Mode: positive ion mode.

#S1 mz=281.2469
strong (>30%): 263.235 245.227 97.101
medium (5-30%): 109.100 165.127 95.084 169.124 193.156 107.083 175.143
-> Composition C18H33O2+; not identified further. This scan alone may not settle the call. Elutes at 6.7 min.
Assigned peaks: 97.101 = C7H13+ (loss of C11H20O2); 109.100 = C8H13+ (loss of C10H20O2); 165.127 = C11H17O+ (loss of C7H16O); 169.124 = C10H17O2+ (loss of C8H16); 245.227 = C18H29+ (loss of 2 H2O); 263.235 = C18H31O+ (loss of H2O)

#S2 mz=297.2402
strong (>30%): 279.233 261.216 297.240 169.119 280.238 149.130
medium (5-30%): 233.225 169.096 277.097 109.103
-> Best ion formula, uncertain: C18H33O3+. Some main peaks are unassigned, so the spectrum may be mixed. Elutes at 6.5 min.

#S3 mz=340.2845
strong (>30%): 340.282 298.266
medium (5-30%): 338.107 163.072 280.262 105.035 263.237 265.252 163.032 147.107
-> Best ion formula, uncertain: C20H38NO3+. This scan alone may not settle the call. Elutes at 6.8 min.

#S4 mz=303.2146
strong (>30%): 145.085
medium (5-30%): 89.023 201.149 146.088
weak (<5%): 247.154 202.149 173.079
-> Likely dibutyl 2-butoxybutanedioate, CCCCOC(=O)CC(OCCCC)C(=O)OCCCC (C16H30O5, [M+H]+). Elutes at 6.7 min.
Ranked candidates for C16H30O5 [M+H]+: dibutyl 2-butoxybutanedioate, CCCCOC(=O)CC(OCCCC)C(=O)OCCCC 0.72; bis(2-methylpropyl) 2-(2-methylpropoxy)butanedioate, CC(C)COC(=O)CC(OCC(C)C)C(=O)OCC(C)C 0.03; something else 0.25
Assigned peaks: 89.023 = C3H5O3+; 145.085 = C7H13O3+ (loss of C9H18O2); 201.149 = C11H21O3+ (loss of C5H10O2)

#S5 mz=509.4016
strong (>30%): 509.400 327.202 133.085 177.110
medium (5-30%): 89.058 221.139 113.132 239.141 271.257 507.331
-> Best ion formula, uncertain: C27H57O8+. This scan alone may not settle the call. Elutes at 6.6 min.
Ranked candidates for C27H56O8 [M+H]+: CCCCCCCCCCCCCOCCOCCOCCOCCOCCOCCOCCO 0.04; CCCCCCCOCCOCCOCCOCCOCCOCCOCCOCCCCCC 0.03; CCCCCCCCOCCOCCOCCOCCOCCOCCOCCOCCCCC 0.03; CCCCCCCCCCCCC(COCCOCCOCCOCCOCCOCCO)OC 0.03; CCCCCCCCC(CCCC)OCCOCCOCCOCCOCCOCCOCCO 0.03; something else 0.84
Assigned peaks: 113.132 = C8H17+; 327.202 = C14H31O8+ (loss of C13H26); 509.400 = C27H57O8+ precursor

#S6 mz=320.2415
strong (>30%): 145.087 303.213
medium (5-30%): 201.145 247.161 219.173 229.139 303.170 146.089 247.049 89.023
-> Ion C16H34NO5+, likely [M+NH4]+ of C16H30O5; structure open. This scan alone may not settle the call. Elutes at 6.7 min.
Assigned peaks: 89.023 = C3H5O3+; 145.087 = C7H13O3+ (loss of C9H21NO2); 219.173 = C15H23O+ (loss of CH11NO4)

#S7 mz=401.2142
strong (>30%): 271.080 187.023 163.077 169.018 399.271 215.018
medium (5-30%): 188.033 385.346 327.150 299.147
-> Best ion formula, uncertain: C20H33O8+. This scan alone may not settle the call. Some main peaks are unassigned, so the spectrum may be mixed. Elutes at 6.3 min.

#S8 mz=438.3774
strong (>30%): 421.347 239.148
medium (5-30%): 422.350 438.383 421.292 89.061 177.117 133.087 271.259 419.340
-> Best ion formula, uncertain: C23H52NO6+. This scan alone may not settle the call. Elutes at 6.9 min.

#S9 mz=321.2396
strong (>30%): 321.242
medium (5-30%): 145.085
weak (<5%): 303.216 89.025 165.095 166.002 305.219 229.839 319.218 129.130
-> Composition C18H34NaO3+; not identified further. This ion alone may not settle the call. Elutes at 6.8 min.

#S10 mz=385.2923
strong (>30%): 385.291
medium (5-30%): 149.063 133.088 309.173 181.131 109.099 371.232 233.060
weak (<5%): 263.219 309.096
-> Best ion formula, uncertain: C22H41O5+. This scan alone may not settle the call. Elutes at 6.4 min.

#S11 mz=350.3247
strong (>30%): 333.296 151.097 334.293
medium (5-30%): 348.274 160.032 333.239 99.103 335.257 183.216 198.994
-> Best ion formula, uncertain: C19H44NO4+. Elutes at 6.9 min.
Assigned peaks: 151.097 = C6H15O4+ (loss of C13H29N); 333.296 = C19H41O4+ (loss of NH3); 334.293 = C18H40NO4+ (loss of CH4)

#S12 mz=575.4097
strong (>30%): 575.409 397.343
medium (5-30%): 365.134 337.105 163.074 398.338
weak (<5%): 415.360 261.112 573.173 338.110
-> Ion C29H60NaO9+, likely [M+Na]+ of C29H60O9; structure open. Class: Organooxygen compounds. This ion alone may not settle the call. Elutes at 6.9 min.
Assigned peaks: 415.360 = C28H47O2+ (loss of CH13NaO7); 575.409 = C29H60NaO9+ precursor

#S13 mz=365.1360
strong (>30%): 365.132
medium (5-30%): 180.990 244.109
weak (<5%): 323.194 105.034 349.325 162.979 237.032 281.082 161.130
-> [M+Na]+ of C20H22O5; a weak lead is Di(propylene glycol) dibenzoate, CC(COCC(C)OC(=O)c1ccccc1)OC(=O)c1ccccc1 or something close to it. This ion alone may not settle the call. Elutes at 6.8 min.
Assigned peaks: 105.034 = C7H5O+; 281.082 = C17H13O4+ (loss of C3H9NaO); 365.132 = C20H22NaO5+ precursor

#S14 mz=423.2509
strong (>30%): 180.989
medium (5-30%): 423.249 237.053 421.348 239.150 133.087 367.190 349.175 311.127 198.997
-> Likely dibutyl 2-dibutoxyphosphorylbutanedioate, CCCCOC(=O)CC(C(=O)OCCCC)P(=O)(OCCCC)OCCCC (C20H39O7P, [M+H]+). This scan alone may not settle the call. Elutes at 6.8 min.
Ranked candidates for C20H39O7P [M+H]+: dibutyl 2-dibutoxyphosphorylbutanedioate, CCCCOC(=O)CC(C(=O)OCCCC)P(=O)(OCCCC)OCCCC 0.71; something else 0.29
Assigned peaks: 133.087 = C6H13O3+; 180.989 = C4H6O6P+; 237.053 = C8H14O6P+ (loss of C12H26O); 311.127 = C12H24O7P+ (loss of C8H16); 349.175 = C16H30O6P+ (loss of C4H10O); 367.190 = C16H32O7P+ (loss of C4H8); 423.249 = C20H40O7P+ precursor

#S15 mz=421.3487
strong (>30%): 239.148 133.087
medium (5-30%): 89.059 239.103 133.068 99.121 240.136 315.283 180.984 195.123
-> Ion C23H49O6+, likely [M+H]+ of C23H48O6; structure open. This scan alone may not settle the call. Elutes at 6.6 min.
Ranked candidates for C23H48O6 [M+H]+: 2-[2-[2-[2-(2-tridecoxyethoxy)ethoxy]ethoxy]ethoxy]ethanol, CCCCCCCCCCCCCOCCOCCOCCOCCOCCO 0.30; CCCCCCCOCCOCCOCCOCCOCCOCCCCCC 0.05; CCCCCCCC(CCCCC)OCCOCCOCCOCCOCCO 0.04; CCCCCCCCOCCOCCOCCOCCOCCOCCCCC 0.03; CCCCCCCCCC(CCC)OCCOCCOCCOCCOCCO 0.03; something else 0.55
Assigned peaks: 195.123 = C8H19O5+; 239.148 = C10H23O6+ (loss of C13H26)

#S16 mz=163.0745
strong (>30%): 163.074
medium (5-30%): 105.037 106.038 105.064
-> Composition C10H11O2+; not identified further. This scan alone may not settle the call. Elutes at 6.9 min.

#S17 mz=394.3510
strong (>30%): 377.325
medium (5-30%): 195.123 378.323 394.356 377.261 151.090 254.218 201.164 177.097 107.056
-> Ion C21H48NO5+, likely [M+NH4]+ of C21H44O5; structure open. Class: Organooxygen compounds. This scan alone may not settle the call. Elutes at 6.9 min.
Ranked candidates for C21H44O5 [M+NH4]+: 2-[2-[2-(2-tridecoxyethoxy)ethoxy]ethoxy]ethanol, CCCCCCCCCCCCCOCCOCCOCCOCCO 0.21; 2-[2-[2-[2-(11-methyldodecoxy)ethoxy]ethoxy]ethoxy]ethanol, CC(C)CCCCCCCCCCOCCOCCOCCOCCO 0.09; CCCCCCCCCC(C)CCOCCOCCOCCOCCO (in silico) 0.03; something else 0.67
Assigned peaks: 195.123 = C8H19O5+ (loss of C13H29N); 201.164 = C15H21+ (loss of C6H27NO5); 377.325 = C21H45O5+ (loss of NH3); 378.323 = C20H44NO5+ (loss of CH4); 394.356 = C21H48NO5+ precursor

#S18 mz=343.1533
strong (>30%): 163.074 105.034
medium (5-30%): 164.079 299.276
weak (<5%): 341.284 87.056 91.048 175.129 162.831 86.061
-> Composition C20H23O5+; not identified further. This scan alone may not settle the call. Some main peaks are unassigned, so the spectrum may be mixed. Elutes at 6.8 min.

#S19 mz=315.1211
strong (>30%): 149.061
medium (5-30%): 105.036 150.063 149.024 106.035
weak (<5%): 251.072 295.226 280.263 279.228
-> Likely Diethylene glycol dibenzoate, O=C(OCCOCCOC(=O)c1ccccc1)c1ccccc1 (C18H18O5, [M+H]+). This scan alone may not settle the call. Elutes at 6.5 min.
Ranked candidates for C18H18O5 [M+H]+: Diethylene glycol dibenzoate, O=C(OCCOCCOC(=O)c1ccccc1)c1ccccc1 0.87; something else 0.13
Assigned peaks: 149.024 = C8H5O3+ (loss of C10H14O2); 149.061 = C9H9O2+ (*CCOC(=O)c1ccccc1)

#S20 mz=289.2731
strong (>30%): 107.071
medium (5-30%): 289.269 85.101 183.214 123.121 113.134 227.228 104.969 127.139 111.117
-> Ion C17H37O3+, likely [M+H]+ of C17H36O3; structure open. Class: Organooxygen compounds. Elutes at 6.8 min.
Assigned peaks: 85.101 = C6H13+; 107.071 = C4H11O3+ (loss of C13H26); 111.117 = C8H15+ (loss of C9H22O3); 113.134 = C8H17+ (loss of C9H20O3)

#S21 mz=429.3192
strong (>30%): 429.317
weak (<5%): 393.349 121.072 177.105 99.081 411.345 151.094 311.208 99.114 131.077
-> Composition C22H46NaO6+; not identified further. This ion alone may not settle the call. Elutes at 6.4 min.

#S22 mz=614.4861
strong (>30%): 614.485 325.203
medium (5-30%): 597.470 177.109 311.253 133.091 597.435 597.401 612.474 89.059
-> Best ion formula, uncertain: C31H68NO10+. This scan alone may not settle the call. Elutes at 6.8 min.

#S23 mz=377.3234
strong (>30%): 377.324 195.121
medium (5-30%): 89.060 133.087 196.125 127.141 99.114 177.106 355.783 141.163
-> Ion C21H45O5+, likely [M+H]+ of C21H44O5; structure open. This scan alone may not settle the call. Elutes at 6.6 min.
Ranked candidates for C21H44O5 [M+H]+: 2-[2-[2-(2-tridecoxyethoxy)ethoxy]ethoxy]ethanol, CCCCCCCCCCCCCOCCOCCOCCOCCO 0.30; 1-[2-[2-[2-(2-hexoxyethoxy)ethoxy]ethoxy]ethoxy]heptane, CCCCCCCOCCOCCOCCOCCOCCCCCC 0.04; 1-[2-[2-[2-(2-pentoxyethoxy)ethoxy]ethoxy]ethoxy]octane, CCCCCCCCOCCOCCOCCOCCOCCCCC 0.04; 2-[2-[2-(2-tridecan-5-yloxyethoxy)ethoxy]ethoxy]ethanol, CCCCCCCCC(CCCC)OCCOCCOCCOCCO 0.03; 2-[2-[2-(2-tridecan-7-yloxyethoxy)ethoxy]ethoxy]ethanol, CCCCCCC(CCCCCC)OCCOCCOCCOCCO 0.03; something else 0.56
Assigned peaks: 141.163 = C10H21+; 195.121 = C8H19O5+ (loss of C13H26); 377.324 = C21H45O5+ precursor

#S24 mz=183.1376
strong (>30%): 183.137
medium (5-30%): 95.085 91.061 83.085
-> Ion C11H19O2+, likely [M+H]+ of C11H18O2; structure open. Elutes at 6.4 min.
Ranked candidates for C11H18O2 [M+H]+: 2-(1,7-dimethyl-7-bicyclo[2.2.1]heptanyl)acetic acid, CC12CCC(CC1)C2(C)CC(=O)O 0.07; (4-methyl-1-bicyclo[2.2.2]octanyl)methyl formate, CC12CCC(COC=O)(CC1)CC2 0.04; spiro[4.5]decane-8-carboxylic acid, O=C(O)C1CCC2(CCCC2)CC1 0.03; something else 0.86
Assigned peaks: 83.085 = C6H11+ (loss of C5H8O2); 95.085 = C7H11+ (loss of C4H8O2); 183.137 = C11H19O2+ precursor

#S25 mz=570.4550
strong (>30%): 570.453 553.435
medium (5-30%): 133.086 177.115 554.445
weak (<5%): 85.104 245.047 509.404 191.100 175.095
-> Best ion formula, uncertain: C29H64NO9+. This ion alone may not settle the call. Elutes at 6.6 min.
Assigned peaks: 133.086 = C6H13O3+; 175.095 = C8H15O4+; 509.404 = C27H57O8+ (loss of C2H7NO); 553.435 = C29H61O9+ (loss of NH3); 570.453 = C29H64NO9+ precursor

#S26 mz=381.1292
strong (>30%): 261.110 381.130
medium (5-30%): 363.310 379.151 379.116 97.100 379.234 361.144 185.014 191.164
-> Best ion formula, uncertain: C20H22NaO6+. Elutes at 6.3 min.
Assigned peaks: 97.100 = C7H13+; 381.130 = C20H22NaO6+ precursor

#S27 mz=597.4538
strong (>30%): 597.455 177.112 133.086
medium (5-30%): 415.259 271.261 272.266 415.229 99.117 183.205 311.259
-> Best ion formula, uncertain: C31H65O10+. Elutes at 6.6 min.
Ranked candidates for C31H64O10 [M+H]+: CCCCCCCCCCCCCOCCOCCOCCOCCOCCOCCOCCOCCOCCO 0.10; CCCCCCCC(CCCCC)OCCOCCOCCOCCOCCOCCOCCOCCOCCO 0.06; CCCCCCCCCCC(C)COCCOCCOCCOCCOCCOCCOCCOCCOCCO 0.03; something else 0.81
Assigned peaks: 99.117 = C7H15+; 133.086 = C6H13O3+; 177.112 = C8H17O4+; 271.261 = C17H35O2+; 311.259 = C19H35O3+; 597.455 = C31H65O10+ precursor

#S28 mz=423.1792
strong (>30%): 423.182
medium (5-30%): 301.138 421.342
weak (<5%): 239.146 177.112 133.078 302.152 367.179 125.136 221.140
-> Composition C23H28NaO6+; not identified further. This scan alone may not settle the call. Elutes at 6.5 min.

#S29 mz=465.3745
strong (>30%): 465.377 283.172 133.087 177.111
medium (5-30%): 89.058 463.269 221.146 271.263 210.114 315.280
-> Ion C25H53O7+, likely [M+H]+ of C25H52O7; structure open. This scan alone may not settle the call. Elutes at 6.6 min.
Ranked candidates for C25H52O7 [M+H]+: CCCCCCCCCCCCCOCCOCCOCCOCCOCCOCCO 0.23; CC(C)CCCCCCCCCCOCCOCCOCCOCCOCCOCCO 0.06; CCCCCCCC(CCCCC)OCCOCCOCCOCCOCCOCCO 0.05; CCCCCCCCC(CCCC)OCCOCCOCCOCCOCCOCCO 0.04; CCCCCCC(CCCCC)COCCOCCOCCOCCOCCOCCO 0.03; something else 0.59
Assigned peaks: 271.263 = C17H35O2+ (loss of C8H18O5); 283.172 = C12H27O7+ (loss of C13H26); 465.377 = C25H53O7+ precursor

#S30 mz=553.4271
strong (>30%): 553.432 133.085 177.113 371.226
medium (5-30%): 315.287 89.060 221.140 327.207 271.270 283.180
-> Best ion formula, uncertain: C29H61O9+. This scan alone may not settle the call. Elutes at 6.7 min.
Ranked candidates for C29H60O9 [M+H]+: CCCCCCCCCCCCCOCCOCCOCCOCCOCCOCCOCCOCCO 0.07; CC(C)CCCCCCCCCCOCCOCCOCCOCCOCCOCCOCCOCCO 0.04; something else 0.89
Assigned peaks: 89.060 = C4H9O2+; 133.085 = C6H13O3+; 177.113 = C8H17O4+; 221.140 = C10H21O5+; 315.287 = C19H39O3+; 371.226 = C16H35O9+ (loss of C13H26); 553.432 = C29H61O9+ precursor

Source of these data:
Organism: Homo sapiens
Acquired on: maXis
Material: skin swab
Extract: 80% methanol
Method: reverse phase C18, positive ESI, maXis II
Treatment: decomposition of donor body outdoors
Clinical group: deceased
Title: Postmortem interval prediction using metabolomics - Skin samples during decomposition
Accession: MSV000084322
